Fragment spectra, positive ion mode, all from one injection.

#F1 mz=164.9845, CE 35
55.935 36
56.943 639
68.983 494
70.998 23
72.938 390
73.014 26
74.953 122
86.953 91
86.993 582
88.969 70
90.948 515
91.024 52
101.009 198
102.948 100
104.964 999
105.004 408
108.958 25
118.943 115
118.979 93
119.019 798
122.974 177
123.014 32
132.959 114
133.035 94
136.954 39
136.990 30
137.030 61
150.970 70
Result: Reads as inorganic or metal-containing ion. (p = 0.80). Observed at 598 s.

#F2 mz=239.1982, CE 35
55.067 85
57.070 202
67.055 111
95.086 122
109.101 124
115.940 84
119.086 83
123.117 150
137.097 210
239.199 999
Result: Ion formula probably C13H28NaO2+. Possibly formed in the source. (p = 0.63). Observed at 599 s.
Annotated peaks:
- 239.199 precursor
- 123.117 C9H15+
- 109.101 C8H13+
- 95.086 C7H11+
- 67.055 C5H7+
- 57.070 C4H9+

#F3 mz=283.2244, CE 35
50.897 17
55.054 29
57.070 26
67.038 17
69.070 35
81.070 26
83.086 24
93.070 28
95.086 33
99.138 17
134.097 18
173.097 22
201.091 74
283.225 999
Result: Ion formula probably C15H32NaO3+. (p = 0.66). Observed at 599 s.
Annotated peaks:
- 283.225 precursor
- 95.086 C7H11+
- 93.070 C7H9+
- 83.086 C6H11+
- 81.070 C6H9+
- 69.070 C5H9+
- 57.070 C4H9+
- 55.054 C4H7+

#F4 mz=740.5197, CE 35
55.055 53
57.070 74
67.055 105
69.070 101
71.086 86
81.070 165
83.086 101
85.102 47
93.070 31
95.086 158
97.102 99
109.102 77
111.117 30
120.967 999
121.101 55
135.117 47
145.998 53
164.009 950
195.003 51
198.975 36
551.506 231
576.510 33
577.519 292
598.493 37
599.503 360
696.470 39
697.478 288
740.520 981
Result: Ion formula probably C39H76NNaO8P+. (p = 0.88). Observed at 600 s.
Annotated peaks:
- 740.520 precursor
- 599.503 C37H68NaO4+
- 577.519 C35H70NaO4+
- 551.506 C35H67O4+
- 195.003 C3H9NaO6P+
- 164.009 C2H8NNaO4P+
- 145.998 C2H6NNaO3P+
- 135.117 C10H15+
- 121.101 C9H13+
- 109.102 C8H13+
- 97.102 C7H13+
- 95.086 C7H11+
- 85.102 C6H13+
- 83.086 C6H11+
- 81.070 C6H9+
- 71.086 C5H11+
- 69.070 C5H9+
- 67.055 C5H7+
- 57.070 C4H9+
- 55.055 C4H7+

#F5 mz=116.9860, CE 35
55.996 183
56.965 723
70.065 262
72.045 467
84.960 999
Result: Reads as inorganic or metal-containing ion. This scan alone may not settle the call. (p = 0.78). Observed at 601 s.

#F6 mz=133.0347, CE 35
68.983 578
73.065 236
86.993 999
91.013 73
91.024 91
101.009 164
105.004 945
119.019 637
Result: Reads as magnesium adduct ion (MgC3H9O4+). (p = 0.97) The spectrum may be mixed. Observed at 601 s.

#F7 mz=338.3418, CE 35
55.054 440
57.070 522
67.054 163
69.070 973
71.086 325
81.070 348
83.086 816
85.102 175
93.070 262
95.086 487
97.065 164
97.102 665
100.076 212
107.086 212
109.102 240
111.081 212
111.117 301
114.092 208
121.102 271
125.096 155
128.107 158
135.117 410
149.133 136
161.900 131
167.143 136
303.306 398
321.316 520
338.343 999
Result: C22H44NO+; most likely C22H43NO as [M+H]+. No structure assigned. (p = 0.92). Observed at 601 s.
Annotated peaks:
- 338.343 precursor
- 321.316 C22H41O+ (loss of NH3)
- 303.306 C22H39+ (loss of H2O + NH3)
- 167.143 C11H19O+
- 149.133 C11H17+
- 135.117 C10H15+
- 128.107 C7H14NO+
- 125.096 C8H13O+
- 121.102 C9H13+
- 114.092 C6H12NO+
- 111.117 C8H15+
- 111.081 C7H11O+
- 109.102 C8H13+
- 107.086 C8H11+
- 100.076 C5H10NO+
- 97.102 C7H13+
- 97.065 C6H9O+
- 95.086 C7H11+
- 93.070 C7H9+
- 85.102 C6H13+
- 83.086 C6H11+
- 81.070 C6H9+
- 71.086 C5H11+
- 69.070 C5H9+
- 67.054 C5H7+
- 57.070 C4H9+
- 55.054 C4H7+

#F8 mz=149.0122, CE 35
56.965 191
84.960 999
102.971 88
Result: Reads as calcium adduct ion (CaC3H9O4+). (p = 0.96). Observed at 603 s.

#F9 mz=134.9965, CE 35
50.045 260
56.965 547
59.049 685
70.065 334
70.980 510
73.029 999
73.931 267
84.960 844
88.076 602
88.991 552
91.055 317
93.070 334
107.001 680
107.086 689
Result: Reads as metal adduct ion. This scan alone may not settle the call. (p = 0.83) The spectrum may be mixed. Observed at 603 s.

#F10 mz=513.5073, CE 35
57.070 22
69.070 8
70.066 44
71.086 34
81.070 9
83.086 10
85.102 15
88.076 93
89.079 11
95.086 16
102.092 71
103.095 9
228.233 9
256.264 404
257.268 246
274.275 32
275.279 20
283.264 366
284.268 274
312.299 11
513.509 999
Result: Ion formula C32H66NO3+; adduct and structure open. What was isolated is the M+1 isotope of that ion. (p = 0.97). Observed at 606 s.

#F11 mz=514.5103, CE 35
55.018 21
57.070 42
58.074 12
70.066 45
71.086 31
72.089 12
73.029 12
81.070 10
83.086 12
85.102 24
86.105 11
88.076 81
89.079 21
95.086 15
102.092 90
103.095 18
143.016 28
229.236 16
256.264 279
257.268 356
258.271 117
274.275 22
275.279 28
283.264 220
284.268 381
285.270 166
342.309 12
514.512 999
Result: Ion formula probably C32H66NO3+. What was isolated is the M+2 isotope of that ion. Observed at 606 s.

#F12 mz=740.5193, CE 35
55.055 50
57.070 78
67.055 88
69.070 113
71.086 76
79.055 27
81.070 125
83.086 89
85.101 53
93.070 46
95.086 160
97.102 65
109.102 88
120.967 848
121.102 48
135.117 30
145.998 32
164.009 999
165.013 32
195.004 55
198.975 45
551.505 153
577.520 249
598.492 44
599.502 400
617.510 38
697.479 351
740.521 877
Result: C39H76NNaO8P+; most likely C39H76NO8P as [M+Na]+. No structure assigned. (p = 0.87). Observed at 606 s.
Annotated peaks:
- 740.521 precursor
- 697.479 C37H71NaO8P+ (loss of C2H5N)
- 599.502 C37H68NaO4+
- 195.004 C3H9NaO6P+
- 164.009 C2H8NNaO4P+
- 121.102 C9H13+
- 109.102 C8H13+
- 97.102 C7H13+
- 95.086 C7H11+
- 93.070 C7H9+
- 85.101 C6H13+
- 83.086 C6H11+
- 81.070 C6H9+
- 71.086 C5H11+
- 69.070 C5H9+
- 67.055 C5H7+
- 57.070 C4H9+
- 55.055 C4H7+

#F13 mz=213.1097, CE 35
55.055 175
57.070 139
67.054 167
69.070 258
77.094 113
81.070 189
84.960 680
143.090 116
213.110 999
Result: Ion formula probably C9H18NaO4+. (p = 0.50). Observed at 607 s.
Annotated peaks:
- 213.110 precursor
- 81.070 C6H9+
- 69.070 C5H9+
- 67.054 C5H7+
- 57.070 C4H9+
- 55.055 C4H7+

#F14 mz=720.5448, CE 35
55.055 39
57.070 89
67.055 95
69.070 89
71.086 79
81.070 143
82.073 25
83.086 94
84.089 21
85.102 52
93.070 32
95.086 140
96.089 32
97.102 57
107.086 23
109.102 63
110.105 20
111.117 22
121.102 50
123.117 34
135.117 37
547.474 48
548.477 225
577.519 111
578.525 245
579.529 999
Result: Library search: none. Formula: undetermined. Neutral losses: C2H8NO4P to 579.529. Low-mass fragments fit 109.102 C8H13+, 97.102 C7H13+, 95.086 C7H11+, 85.102 C6H13+, 83.086 C6H11+, 81.070 C6H9+, 71.086 C5H11+, 69.070 C5H9+, 67.055 C5H7+, 57.070 C4H9+. Observed at 607 s.

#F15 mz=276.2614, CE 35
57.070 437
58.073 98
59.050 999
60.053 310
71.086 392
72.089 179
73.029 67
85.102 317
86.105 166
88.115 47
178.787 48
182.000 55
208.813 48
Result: C16H35O3+; most likely C16H34O3 as [M+H]+. No structure assigned. What was isolated is the M+1 isotope of that ion. (p = 0.92). Observed at 608 s.

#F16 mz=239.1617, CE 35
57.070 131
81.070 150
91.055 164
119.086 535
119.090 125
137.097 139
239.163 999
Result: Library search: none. Candidate ion formulas, none certain: C12H24NaO3+ (86% of fragment height). Low-mass fragments fit 57.070 C4H9+. The spectrum may be mixed. Observed at 608 s.

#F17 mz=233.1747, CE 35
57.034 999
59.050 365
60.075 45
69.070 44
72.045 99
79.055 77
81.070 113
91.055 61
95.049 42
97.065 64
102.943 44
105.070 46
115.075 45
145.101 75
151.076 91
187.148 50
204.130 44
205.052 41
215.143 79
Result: Ion formula probably C12H25O4+. (p = 0.87). Observed at 608 s.
Annotated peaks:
- 145.101 C11H13+ (loss of CH12O4)
- 115.075 C6H11O2+
- 105.070 C8H9+
- 97.065 C6H9O+
- 95.049 C6H7O+
- 91.055 C7H7+
- 81.070 C6H9+
- 79.055 C6H7+
- 69.070 C5H9+
- 59.050 C3H7O+
- 57.034 C3H5O+
Chance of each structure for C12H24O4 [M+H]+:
- 1,5,9,13-tetraoxacyclohexadecane, C1COCCCOCCCOCCCOC1 0.06
- C=CCOCC(C)OCC(C)OCC(C)O 0.06
- something else 0.88

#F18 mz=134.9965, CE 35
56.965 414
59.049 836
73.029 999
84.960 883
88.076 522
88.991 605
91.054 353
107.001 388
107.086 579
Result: Reads as metal adduct ion. This scan alone may not settle the call. (p = 0.83) The spectrum may be mixed. Observed at 609 s.

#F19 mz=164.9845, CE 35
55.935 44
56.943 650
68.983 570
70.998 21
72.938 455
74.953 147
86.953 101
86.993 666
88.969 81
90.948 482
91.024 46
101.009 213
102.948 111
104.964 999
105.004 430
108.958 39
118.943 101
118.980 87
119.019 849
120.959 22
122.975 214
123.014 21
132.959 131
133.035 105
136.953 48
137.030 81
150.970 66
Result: Reads as inorganic or metal-containing ion. (p = 0.80). Observed at 609 s.

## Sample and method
Source: Vibrio cholerae
Acquired on: Thermo Fusion Orbitrap
Run details: method: rp pos; material: bacterial cells; strain: N16961 background; factor: mutanat; sample source: Bacterial origin
Study: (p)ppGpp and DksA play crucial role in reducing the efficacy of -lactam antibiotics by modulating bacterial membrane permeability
